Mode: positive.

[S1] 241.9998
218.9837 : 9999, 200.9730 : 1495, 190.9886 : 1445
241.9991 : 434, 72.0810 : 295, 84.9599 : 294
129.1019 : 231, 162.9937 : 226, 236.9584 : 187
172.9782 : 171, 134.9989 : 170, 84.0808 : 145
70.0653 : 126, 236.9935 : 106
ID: Likely inorganic or metal-containing ion. Estimated probability 0.80. Observed at 19 s.

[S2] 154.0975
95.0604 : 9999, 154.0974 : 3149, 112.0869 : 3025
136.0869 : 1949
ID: Likely N-Acetylhistamine, CC(=O)NCCc1c[nH]cn1 (C7H11N3O, [M+H]+). Estimated probability 0.88. Observed at 20 s.
Chance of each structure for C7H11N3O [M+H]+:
  N-Acetylhistamine, CC(=O)NCCc1c[nH]cn1: 88%
  other: 12%
Assigned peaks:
  m/z 154.0974 precursor
  m/z 136.0869 C7H10N3+ loss of H2O
  m/z 112.0869 C5H10N3+ loss of C2H2O
  m/z 95.0604 C5H7N2+ (piece *CCc1c[nH]cn1)

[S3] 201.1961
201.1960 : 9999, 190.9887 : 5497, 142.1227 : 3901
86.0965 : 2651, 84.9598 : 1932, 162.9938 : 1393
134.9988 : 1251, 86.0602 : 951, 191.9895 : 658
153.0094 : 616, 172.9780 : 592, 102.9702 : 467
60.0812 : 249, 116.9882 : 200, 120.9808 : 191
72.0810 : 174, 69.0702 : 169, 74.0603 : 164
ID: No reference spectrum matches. No confident formula. Mass differences fit C3H9N to 142.1227. By mass alone: 142.1227 C8H16NO+, 86.0965 C5H12N+, 86.0602 C4H8NO+. Commonly read as 86.0965 (leucine or isoleucine immonium), though other structures fit. Observed at 20 s.

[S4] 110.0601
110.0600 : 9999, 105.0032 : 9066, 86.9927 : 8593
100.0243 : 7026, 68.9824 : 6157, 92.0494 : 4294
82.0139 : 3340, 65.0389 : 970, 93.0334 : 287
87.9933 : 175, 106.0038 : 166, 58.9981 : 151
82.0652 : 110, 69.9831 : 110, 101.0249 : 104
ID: The ion is C6H8NO+. This scan alone may not settle the call. Some main peaks are unassigned, so the spectrum may be mixed. Observed at 21 s.

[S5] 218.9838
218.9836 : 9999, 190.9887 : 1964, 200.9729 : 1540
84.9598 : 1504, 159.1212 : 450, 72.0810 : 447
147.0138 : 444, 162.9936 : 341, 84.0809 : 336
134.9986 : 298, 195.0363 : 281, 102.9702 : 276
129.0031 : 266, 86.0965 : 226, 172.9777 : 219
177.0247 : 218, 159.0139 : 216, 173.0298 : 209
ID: Likely calcium adduct ion: CaC8H5NO4+. Estimated probability 0.67. Observed at 21 s.

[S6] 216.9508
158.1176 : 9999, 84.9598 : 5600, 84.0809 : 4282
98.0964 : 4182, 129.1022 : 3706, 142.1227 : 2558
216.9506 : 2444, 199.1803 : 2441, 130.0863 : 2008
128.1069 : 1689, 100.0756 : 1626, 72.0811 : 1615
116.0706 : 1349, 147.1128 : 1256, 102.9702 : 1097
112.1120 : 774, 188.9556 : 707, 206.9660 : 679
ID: Likely inorganic or metal-containing ion. This scan alone may not settle the call. Estimated probability 0.78. Observed at 21 s.

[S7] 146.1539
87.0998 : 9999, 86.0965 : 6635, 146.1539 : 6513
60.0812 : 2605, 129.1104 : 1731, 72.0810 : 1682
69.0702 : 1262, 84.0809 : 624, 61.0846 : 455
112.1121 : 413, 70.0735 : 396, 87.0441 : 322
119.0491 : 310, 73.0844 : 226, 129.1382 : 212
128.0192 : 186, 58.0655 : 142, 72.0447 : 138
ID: The ion is C8H20NO+. Estimated probability 0.99. Observed at 21 s.
Assigned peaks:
  m/z 146.1539 precursor
  m/z 112.1121 C7H14N+ loss of CH6O
  m/z 86.0965 C5H12N+ loss of C3H8O
  m/z 84.0809 C5H10N+ loss of C3H10O
  m/z 72.0810 C4H10N+ loss of C4H10O
  m/z 69.0702 C5H9+ loss of C3H11NO
  m/z 60.0812 C3H10N+ loss of C5H10O

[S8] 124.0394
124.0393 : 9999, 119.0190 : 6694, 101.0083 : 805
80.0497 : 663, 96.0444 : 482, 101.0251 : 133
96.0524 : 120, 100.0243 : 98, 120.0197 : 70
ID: The ion is C6H6NO2+. Observed at 22 s.

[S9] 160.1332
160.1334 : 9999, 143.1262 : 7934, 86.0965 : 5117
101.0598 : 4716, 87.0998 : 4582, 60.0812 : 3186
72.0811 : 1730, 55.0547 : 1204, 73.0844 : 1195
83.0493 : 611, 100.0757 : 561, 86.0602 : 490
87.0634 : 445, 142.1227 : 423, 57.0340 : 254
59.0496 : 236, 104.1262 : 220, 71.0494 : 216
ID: The ion is C8H18NO2+. Estimated probability 1.00. Observed at 22 s.
Assigned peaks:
  m/z 160.1334 precursor
  m/z 142.1227 C8H16NO+ loss of H2O
  m/z 101.0598 C5H9O2+ loss of C3H9N
  m/z 100.0757 C5H10NO+ loss of C3H8O
  m/z 86.0965 C5H12N+ loss of C3H6O2
  m/z 86.0602 C4H8NO+ loss of C4H10O
  m/z 83.0493 C5H7O+ loss of C3H11NO
  m/z 72.0811 C4H10N+ loss of C4H8O2
  m/z 60.0812 C3H10N+ loss of C5H8O2
  m/z 55.0547 C4H7+ loss of C4H11NO2

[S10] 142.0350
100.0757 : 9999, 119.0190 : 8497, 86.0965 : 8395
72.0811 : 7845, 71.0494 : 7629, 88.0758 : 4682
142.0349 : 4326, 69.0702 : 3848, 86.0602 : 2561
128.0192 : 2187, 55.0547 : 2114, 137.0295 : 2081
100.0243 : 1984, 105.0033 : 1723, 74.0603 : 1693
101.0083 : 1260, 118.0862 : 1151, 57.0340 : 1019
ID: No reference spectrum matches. No confident formula. Mass differences fit C2H2O to 100.0243. Observed at 22 s.

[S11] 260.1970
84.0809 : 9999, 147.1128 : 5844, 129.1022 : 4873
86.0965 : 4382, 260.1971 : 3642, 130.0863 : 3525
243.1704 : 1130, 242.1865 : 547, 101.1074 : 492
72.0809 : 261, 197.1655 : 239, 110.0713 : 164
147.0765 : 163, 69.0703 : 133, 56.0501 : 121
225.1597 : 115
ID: [M+H]+ of C12H25N3O3; a weak lead is H-Lys-Leu-OH, CC(C)CC(NC(=O)C(N)CCCCN)C(=O)O or something close to it. Class: Carboxylic acids and derivatives. Estimated probability 0.57. Observed at 25 s.
Chance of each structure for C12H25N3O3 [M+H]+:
  H-Lys-Leu-OH, CC(C)CC(NC(=O)C(N)CCCCN)C(=O)O: 57%
  Lysyl-Isoleucine, CCC(C)C(NC(=O)C(N)CCCCN)C(=O)O: 4%
  other: 39%
Assigned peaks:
  m/z 260.1971 precursor
  m/z 243.1704 C12H23N2O3+ loss of NH3
  m/z 242.1865 C12H24N3O2+ loss of H2O
  m/z 147.1128 C6H15N2O2+ loss of C6H11NO
  m/z 130.0863 C6H12NO2+ loss of C6H14N2O
  m/z 129.1022 C6H13N2O+ loss of C6H13NO2
  m/z 101.1074 C5H13N2+ loss of C7H13NO3
  m/z 86.0965 C5H12N+ loss of C7H14N2O3
  m/z 84.0809 C5H10N+ loss of C7H16N2O3

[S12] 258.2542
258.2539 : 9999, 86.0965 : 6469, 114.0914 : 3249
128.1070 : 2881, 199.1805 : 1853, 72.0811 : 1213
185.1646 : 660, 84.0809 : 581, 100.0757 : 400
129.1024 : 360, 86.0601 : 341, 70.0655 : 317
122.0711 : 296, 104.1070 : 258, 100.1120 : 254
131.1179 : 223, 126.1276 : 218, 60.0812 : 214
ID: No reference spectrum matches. Ranked ion formulas (unconfirmed): C14H32N3O+, score 0.55. The first would be C14H31N3O as [M+H]+. Assuming C14H32N3O+: fragment formulas: 199.1805 C11H23N2O+, 185.1646 C10H21N2O+, 129.1024 C6H13N2O+, 128.1070 C7H14NO+, 114.0914 C6H12NO+, 100.0757 C5H10NO+, 86.0965 C5H12N+, 86.0601 C4H8NO+, 84.0809 C5H10N+, 72.0811 C4H10N+, 70.0655 C4H8N+. Mass differences fit C3H9N to 199.1805. Observed at 25 s.

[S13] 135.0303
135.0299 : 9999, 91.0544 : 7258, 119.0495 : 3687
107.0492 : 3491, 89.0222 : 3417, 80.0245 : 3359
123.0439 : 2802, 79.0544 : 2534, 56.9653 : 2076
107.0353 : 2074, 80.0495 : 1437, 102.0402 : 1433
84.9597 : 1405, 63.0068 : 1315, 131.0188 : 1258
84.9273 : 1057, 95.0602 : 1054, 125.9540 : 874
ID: Tentative composition C5H3N4O+. Another ion of the same compound would help confirm this. Observed at 26 s.

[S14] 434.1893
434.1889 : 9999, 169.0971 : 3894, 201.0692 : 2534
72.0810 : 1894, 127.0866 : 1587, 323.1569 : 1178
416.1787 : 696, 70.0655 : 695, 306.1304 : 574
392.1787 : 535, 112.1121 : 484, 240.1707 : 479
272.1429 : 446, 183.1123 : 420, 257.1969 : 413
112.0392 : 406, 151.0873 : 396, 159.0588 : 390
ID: C17H32N5O4S2+; most likely C17H31N5O4S2 as [M+H]+. No structure assigned. Estimated probability 0.87. Observed at 26 s.
Assigned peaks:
  m/z 434.1889 precursor
  m/z 416.1787 C17H30N5O3S2+ loss of H2O
  m/z 392.1787 C15H30N5O3S2+ loss of C2H2O
  m/z 323.1569 C12H27N4O2S2+ loss of C5H5NO2
  m/z 306.1304 C12H24N3O2S2+ loss of C5H8N2O2
  m/z 272.1429 C12H22N3O2S+ loss of C5H10N2O2S
  m/z 257.1969 C12H25N4O2+ loss of C5H7NO2S2
  m/z 240.1707 C12H22N3O2+ loss of C5H10N2O2S2
  m/z 183.1123 C9H15N2O2+
  m/z 169.0971 C8H13N2O2+
  m/z 159.0588 C6H11N2OS+
  m/z 151.0873 C8H11N2O+
  m/z 127.0866 C6H11N2O+
  m/z 112.1121 C7H14N+
  m/z 112.0392 C5H6NO2+
  m/z 72.0810 C4H10N+
  m/z 70.0655 C4H8N+

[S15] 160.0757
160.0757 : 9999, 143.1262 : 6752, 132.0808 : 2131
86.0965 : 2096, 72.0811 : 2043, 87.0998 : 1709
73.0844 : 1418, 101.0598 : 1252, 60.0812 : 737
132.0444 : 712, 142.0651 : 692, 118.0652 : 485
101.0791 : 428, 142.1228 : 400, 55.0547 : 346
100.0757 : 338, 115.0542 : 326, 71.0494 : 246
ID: Tentative composition C10H10NO+. Observed at 28 s.

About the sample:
Source given for the study: environmental samples
MS platform: Q Exactive
Preparation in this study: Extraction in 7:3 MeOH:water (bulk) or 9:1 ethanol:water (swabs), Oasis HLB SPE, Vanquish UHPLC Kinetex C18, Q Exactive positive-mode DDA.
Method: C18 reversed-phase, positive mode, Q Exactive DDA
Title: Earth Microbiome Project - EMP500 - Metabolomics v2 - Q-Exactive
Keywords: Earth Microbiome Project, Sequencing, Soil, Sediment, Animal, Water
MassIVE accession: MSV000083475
